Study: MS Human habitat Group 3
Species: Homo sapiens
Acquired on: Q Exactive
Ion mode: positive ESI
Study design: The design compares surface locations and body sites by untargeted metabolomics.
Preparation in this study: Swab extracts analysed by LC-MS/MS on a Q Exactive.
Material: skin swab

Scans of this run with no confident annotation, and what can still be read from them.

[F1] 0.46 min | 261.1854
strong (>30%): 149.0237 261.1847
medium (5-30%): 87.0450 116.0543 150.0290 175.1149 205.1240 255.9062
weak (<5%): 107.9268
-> Precursor loses C4H8 to 205.1240. Fragments with one fitting formula: 87.0450 C4H7O2+.

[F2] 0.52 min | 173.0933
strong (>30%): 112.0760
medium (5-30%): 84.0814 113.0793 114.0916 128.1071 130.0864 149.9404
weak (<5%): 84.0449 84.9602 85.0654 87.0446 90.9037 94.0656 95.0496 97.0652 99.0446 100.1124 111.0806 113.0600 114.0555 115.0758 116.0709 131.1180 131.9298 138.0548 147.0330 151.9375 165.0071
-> C7H13N2O3+; most likely C7H12N2O3 as [M+H]+. No structure assigned. Confidence 0.86.
Assigned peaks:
  84.0814: C5H10N+ (C2H3NO3 lost)
  95.0496: C6H7O+ (CH6N2O2 lost)
  112.0760: C6H10NO+ (CH3NO2 lost)
  113.0600: C6H9O2+ (CH4N2O lost)
  114.0916: C6H12NO+ (CHNO2 lost)
  130.0864: C6H12NO2+ (HNCO lost)

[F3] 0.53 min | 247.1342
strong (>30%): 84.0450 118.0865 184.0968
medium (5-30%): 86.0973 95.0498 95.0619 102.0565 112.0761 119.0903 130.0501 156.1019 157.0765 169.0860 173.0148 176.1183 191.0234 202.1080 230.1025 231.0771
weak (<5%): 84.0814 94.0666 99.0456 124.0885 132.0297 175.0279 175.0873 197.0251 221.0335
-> Fragments with one fitting formula: 112.0761 C6H10NO+, 95.0498 C6H7O+, 86.0973 C5H12N+, 84.0450 C4H6NO+. Possible markers: 84.0450 (glutamate or glutamine fragment).

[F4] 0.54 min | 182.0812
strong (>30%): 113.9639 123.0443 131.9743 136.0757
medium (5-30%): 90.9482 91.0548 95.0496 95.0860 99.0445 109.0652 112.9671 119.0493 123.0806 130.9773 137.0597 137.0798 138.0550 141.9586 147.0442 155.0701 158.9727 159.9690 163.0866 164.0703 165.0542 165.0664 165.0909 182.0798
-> [M+H]+ of C9H11NO3, probably Tyrosine, NC(Cc1ccc(O)cc1)C(=O)O.

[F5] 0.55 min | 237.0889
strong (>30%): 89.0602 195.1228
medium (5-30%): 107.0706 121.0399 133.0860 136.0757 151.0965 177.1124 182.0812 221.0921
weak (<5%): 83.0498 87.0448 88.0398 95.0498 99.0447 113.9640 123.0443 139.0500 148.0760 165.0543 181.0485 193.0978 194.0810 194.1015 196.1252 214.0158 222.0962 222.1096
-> Fragments with one fitting formula: 107.0706 C4H11O3+, 89.0602 C4H9O2+. Possible markers: 89.0602 (polyethylene glycol unit).

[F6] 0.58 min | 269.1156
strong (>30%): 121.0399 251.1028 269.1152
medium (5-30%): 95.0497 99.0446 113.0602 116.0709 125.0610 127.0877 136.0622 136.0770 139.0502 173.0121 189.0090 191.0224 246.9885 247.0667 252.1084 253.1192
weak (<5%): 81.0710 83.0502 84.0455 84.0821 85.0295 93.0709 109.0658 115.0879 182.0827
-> Fragments with one fitting formula: 116.0709 C5H10NO2+, 113.0602 C6H9O2+, 99.0446 C5H7O2+, 95.0497 C6H7O+.

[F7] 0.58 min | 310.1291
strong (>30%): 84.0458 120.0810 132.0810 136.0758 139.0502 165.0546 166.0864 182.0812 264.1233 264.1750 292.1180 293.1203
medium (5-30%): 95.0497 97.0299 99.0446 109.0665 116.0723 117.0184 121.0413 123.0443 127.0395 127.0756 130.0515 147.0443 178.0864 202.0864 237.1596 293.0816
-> Precursor loses H2O to 292.1180, CH2O2 to 264.1233, C5H8O4 to 178.0864. Formula candidates: C15H20NO6+ 0.88. Top candidate: [M+H]+ of C15H19NO6. Under C15H20NO6+: assigned ions: 292.1180 C15H18NO5+, 264.1233 C14H18NO4+, 202.0864 C12H12NO2+, 182.0812 C9H12NO3+, 178.0864 C10H12NO2+, 166.0864 C9H12NO2+, 165.0546 C9H9O3+, 147.0443 C9H7O2+, 136.0758 C8H10NO+, 132.0810 C9H10N+, 127.0756 C7H11O2+, 127.0395 C6H7O3+, 123.0443 C7H7O2+, 120.0810 C8H10N+, 117.0184 C4H5O4+, 99.0446 C5H7O2+, 95.0497 C6H7O+. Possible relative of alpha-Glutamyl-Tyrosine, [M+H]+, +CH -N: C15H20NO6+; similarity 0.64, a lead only.

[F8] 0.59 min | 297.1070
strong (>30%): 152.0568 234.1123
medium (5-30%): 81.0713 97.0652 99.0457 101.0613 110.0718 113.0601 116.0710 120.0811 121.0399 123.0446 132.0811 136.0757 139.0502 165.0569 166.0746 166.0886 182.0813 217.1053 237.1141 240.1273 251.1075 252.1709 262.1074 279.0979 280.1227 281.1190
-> Precursor loses H2O to 279.0979. Fragments with one fitting formula: 139.0502 C6H7N2O2+, 132.0811 C9H10N+, 123.0446 C7H7O2+, 120.0811 C8H10N+, 116.0710 C5H10NO2+, 113.0601 C6H9O2+, 97.0652 C6H9O+.

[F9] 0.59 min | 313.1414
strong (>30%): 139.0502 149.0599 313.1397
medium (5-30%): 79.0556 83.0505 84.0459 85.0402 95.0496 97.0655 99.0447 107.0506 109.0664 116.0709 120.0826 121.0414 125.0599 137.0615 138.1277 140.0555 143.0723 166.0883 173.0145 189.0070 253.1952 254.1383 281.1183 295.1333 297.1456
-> Fragments with one fitting formula: 139.0502 C6H7N2O2+, 138.1277 C9H16N+, 125.0599 C7H9O2+, 116.0709 C5H10NO2+, 99.0447 C5H7O2+, 97.0655 C6H9O+, 95.0496 C6H7O+, 85.0402 C3H5N2O+.

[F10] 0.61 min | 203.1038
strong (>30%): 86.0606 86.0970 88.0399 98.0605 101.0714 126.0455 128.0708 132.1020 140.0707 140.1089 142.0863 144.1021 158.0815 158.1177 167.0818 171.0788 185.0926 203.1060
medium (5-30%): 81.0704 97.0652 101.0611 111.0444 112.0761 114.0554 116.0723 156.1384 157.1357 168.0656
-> Precursor loses H2O to 185.0926, CH4O to 171.0788. Fragments with one fitting formula: 158.0815 C7H12NO3+, 114.0554 C5H8NO2+, 112.0761 C6H10NO+, 111.0444 C6H7O2+, 101.0714 C4H9N2O+, 98.0605 C5H8NO+, 97.0652 C6H9O+, 88.0399 C3H6NO2+, 86.0970 C5H12N+, 86.0606 C4H8NO+, 81.0704 C6H9+. Possible markers: 86.0970 (leucine or isoleucine immonium).

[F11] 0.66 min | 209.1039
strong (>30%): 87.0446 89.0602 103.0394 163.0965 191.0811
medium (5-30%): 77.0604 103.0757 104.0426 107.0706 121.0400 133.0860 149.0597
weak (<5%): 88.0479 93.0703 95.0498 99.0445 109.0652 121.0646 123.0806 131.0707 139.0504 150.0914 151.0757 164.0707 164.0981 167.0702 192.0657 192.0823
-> Fragments with one fitting formula: 107.0706 C4H11O3+, 103.0757 C5H11O2+, 103.0394 C4H7O3+, 89.0602 C4H9O2+, 87.0446 C4H7O2+, 77.0604 C3H9O2+. Possible markers: 89.0602 (polyethylene glycol unit).

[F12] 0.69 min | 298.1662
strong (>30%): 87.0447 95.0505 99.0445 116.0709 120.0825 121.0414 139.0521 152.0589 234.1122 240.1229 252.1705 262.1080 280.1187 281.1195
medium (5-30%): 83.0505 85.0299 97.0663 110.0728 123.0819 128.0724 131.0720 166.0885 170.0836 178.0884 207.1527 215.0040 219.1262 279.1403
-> Fragments with one fitting formula: 116.0709 C5H10NO2+, 99.0445 C5H7O2+, 87.0447 C4H7O2+.

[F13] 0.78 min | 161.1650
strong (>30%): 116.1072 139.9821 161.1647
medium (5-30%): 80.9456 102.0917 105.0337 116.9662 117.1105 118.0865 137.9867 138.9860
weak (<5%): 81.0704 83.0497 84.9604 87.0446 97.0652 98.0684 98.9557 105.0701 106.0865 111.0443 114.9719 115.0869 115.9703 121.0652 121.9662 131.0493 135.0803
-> C8H21N2O+; most likely C8H17NO as [M+NH4]+. No structure assigned. Confidence 0.77.
Assigned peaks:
  102.0917: C5H12NO+ (C3H9N lost)
  116.1072: C6H14NO+ (C2H7N lost)
  161.1647: precursor

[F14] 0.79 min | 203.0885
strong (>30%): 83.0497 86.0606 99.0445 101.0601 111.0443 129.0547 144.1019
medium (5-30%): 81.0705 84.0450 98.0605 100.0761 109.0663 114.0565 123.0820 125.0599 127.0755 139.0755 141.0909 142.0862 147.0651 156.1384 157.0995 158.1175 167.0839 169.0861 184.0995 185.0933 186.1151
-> No annotation.

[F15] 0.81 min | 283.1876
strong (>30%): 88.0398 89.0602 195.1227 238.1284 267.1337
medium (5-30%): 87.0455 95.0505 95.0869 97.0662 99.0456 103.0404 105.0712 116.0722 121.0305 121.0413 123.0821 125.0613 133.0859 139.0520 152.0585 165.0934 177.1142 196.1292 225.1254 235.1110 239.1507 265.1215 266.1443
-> Fragments with one fitting formula: 89.0602 C4H9O2+. Possible markers: 89.0602 (polyethylene glycol unit).

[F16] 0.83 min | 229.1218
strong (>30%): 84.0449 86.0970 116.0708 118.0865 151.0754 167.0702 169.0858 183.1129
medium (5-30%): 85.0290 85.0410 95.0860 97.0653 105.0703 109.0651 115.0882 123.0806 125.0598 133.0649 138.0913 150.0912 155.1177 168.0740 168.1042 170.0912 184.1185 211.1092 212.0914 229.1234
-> Precursor loses C6H6 to 151.0754. Fragments with one fitting formula: 109.0651 C7H9O+, 105.0703 C8H9+, 97.0653 C6H9O+, 95.0860 C7H11+, 86.0970 C5H12N+, 85.0290 C4H5O2+. Possible markers: 86.0970 (leucine or isoleucine immonium).

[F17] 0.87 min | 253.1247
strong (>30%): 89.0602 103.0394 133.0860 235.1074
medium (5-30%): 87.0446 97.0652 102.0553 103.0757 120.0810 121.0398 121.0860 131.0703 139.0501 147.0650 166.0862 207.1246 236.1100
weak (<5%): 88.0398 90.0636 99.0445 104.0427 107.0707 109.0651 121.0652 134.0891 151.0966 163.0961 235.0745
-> Fragments with one fitting formula: 103.0757 C5H11O2+, 97.0652 C6H9O+, 89.0602 C4H9O2+, 87.0446 C4H7O2+. Possible markers: 89.0602 (polyethylene glycol unit).

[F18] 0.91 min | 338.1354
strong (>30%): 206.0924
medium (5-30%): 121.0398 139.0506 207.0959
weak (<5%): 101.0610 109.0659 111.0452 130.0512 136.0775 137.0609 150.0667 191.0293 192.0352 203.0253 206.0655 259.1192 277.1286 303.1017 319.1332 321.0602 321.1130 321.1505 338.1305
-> Precursor loses C5H8O4 to 206.0924. Fragments with one fitting formula: 139.0506 C6H7N2O2+.

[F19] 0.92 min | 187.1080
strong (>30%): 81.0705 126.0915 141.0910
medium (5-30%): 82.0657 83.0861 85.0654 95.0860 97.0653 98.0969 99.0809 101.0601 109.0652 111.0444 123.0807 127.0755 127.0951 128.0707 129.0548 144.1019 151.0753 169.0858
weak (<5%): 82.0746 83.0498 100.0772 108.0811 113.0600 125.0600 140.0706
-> C8H15N2O3+; most likely C8H14N2O3 as [M+H]+. No structure assigned. Confidence 0.80.
Assigned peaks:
  81.0705: C6H9+
  82.0657: C5H8N+
  83.0861: C6H11+
  85.0654: C5H9O+
  95.0860: C7H11+ (CH4N2O3 lost)
  97.0653: C6H9O+ (C2H6N2O2 lost)
  98.0969: C6H12N+ (C2H3NO3 lost)
  99.0809: C6H11O+ (C2H4N2O2 lost)
  101.0601: C5H9O2+ (C3H6N2O lost)
  109.0652: C7H9O+ (CH6N2O2 lost)
  111.0444: C6H7O2+ (C2H8N2O lost)
  125.0600: C7H9O2+ (CH6N2O lost)
  126.0915: C7H12NO+ (CH3NO2 lost)
  127.0755: C7H11O2+ (CH4N2O lost)
  128.0707: C6H10NO2+ (C2H5NO lost)
  129.0548: C6H9O3+ (C2H6N2 lost)
  144.1019: C7H14NO2+ (HNCO lost)
